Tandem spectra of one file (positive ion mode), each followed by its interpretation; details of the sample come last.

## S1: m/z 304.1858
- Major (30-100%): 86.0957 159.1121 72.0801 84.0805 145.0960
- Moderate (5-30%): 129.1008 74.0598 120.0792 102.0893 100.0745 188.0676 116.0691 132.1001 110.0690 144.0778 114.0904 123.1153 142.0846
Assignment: Ion C13H26N3O5+, likely [M+H]+ of C13H25N3O5; structure open. Confidence 0.89. RT = 66 s.
Assigned peaks: 159.1121: C7H15N2O2+ (C6H11NO3 lost); 145.0960: C6H13N2O2+ (C7H13NO3 lost); 142.0846: C7H12NO2+ (C6H14N2O3 lost); 132.1001: C6H14NO2+ (C7H12N2O3 lost); 129.1008: C6H13N2O+ (C7H13NO4 lost); 123.1153: C9H15+ (C4H11N3O5 lost); 116.0691: C5H10NO2+ (C8H16N2O3 lost); 114.0904: C6H12NO+ (C7H14N2O4 lost); 100.0745: C5H10NO+; 86.0957: C5H12N+; 84.0805: C5H10N+; 74.0598: C3H8NO+; 72.0801: C4H10N+

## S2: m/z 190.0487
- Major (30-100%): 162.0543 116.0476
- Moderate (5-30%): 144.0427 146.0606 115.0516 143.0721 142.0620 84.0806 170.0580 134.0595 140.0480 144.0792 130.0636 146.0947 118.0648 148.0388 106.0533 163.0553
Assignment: Ion formula C10H8NO3+; adduct and structure open. This scan alone may not settle the call. Confidence 0.97. RT = 91 s.
Assigned peaks: 162.0543: C9H8NO2+ (CO lost); 148.0388: C8H6NO2+ (C2H2O lost); 144.0427: C9H6NO+ (CH2O2 lost); 134.0595: C8H8NO+ (C2O2 lost); 118.0648: C8H8N+ (C2O3 lost); 116.0476: C8H6N+ (C2H2O3 lost)

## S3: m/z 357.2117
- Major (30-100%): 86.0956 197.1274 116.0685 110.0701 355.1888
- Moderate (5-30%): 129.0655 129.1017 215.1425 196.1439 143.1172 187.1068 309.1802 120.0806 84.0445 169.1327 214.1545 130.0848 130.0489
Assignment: Small ions: 169.1327 C9H17N2O+, 143.1172 C7H15N2O+, 130.0489 C5H8NO3+, 129.1017 C6H13N2O+, 110.0701 C5H8N3+, 86.0956 C5H12N+. No formula scored well. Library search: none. RT = 94 s

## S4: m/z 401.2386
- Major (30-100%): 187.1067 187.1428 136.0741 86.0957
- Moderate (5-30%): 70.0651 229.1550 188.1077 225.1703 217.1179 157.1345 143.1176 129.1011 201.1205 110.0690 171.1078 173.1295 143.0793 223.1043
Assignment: Small ions: 129.1011 C6H13N2O+, 86.0957 C5H12N+, 70.0651 C4H8N+. No formula scored well. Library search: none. RT = 97 s

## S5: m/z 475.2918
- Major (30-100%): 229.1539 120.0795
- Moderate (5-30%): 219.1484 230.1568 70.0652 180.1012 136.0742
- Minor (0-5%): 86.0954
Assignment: Ion formula C25H39N4O5+; adduct and structure open. RT = 201 s

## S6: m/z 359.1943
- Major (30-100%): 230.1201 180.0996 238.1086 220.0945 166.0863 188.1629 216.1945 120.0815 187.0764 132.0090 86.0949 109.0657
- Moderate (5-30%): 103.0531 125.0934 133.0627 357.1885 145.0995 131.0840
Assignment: Possibly a dimer of the ion at 180.0996. Small ions: 145.0995 C11H13+, 131.0840 C10H11+, 103.0531 C8H7+, 86.0949 C5H12N+. No formula scored well. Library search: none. RT = 215 s

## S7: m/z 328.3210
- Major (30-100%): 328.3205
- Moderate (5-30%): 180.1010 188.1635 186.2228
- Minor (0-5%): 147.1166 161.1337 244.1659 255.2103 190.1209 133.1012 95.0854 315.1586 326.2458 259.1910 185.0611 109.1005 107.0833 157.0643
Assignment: Small ions: 109.1005 C8H13+, 95.0854 C7H11+. No formula scored well. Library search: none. RT = 281 s

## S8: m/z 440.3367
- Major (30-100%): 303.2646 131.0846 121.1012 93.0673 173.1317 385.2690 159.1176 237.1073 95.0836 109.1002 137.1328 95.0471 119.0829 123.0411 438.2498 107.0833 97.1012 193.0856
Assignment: Ion formula C25H46NO5+; adduct and structure open. RT = 430 s

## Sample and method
Species: Homo sapiens
Mass spectrometer: maXis
Preparation in this study: Fecal reference materials analysed by LC-QTOF (maXis) in positive polarity; blanks and pooled QC mix injected between sample batches.
Study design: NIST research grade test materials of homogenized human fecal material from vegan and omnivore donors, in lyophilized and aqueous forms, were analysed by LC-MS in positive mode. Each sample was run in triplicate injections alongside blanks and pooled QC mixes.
Material: homogenized human fecal material
Method: positive polarity, maXis Q-TOF
Study: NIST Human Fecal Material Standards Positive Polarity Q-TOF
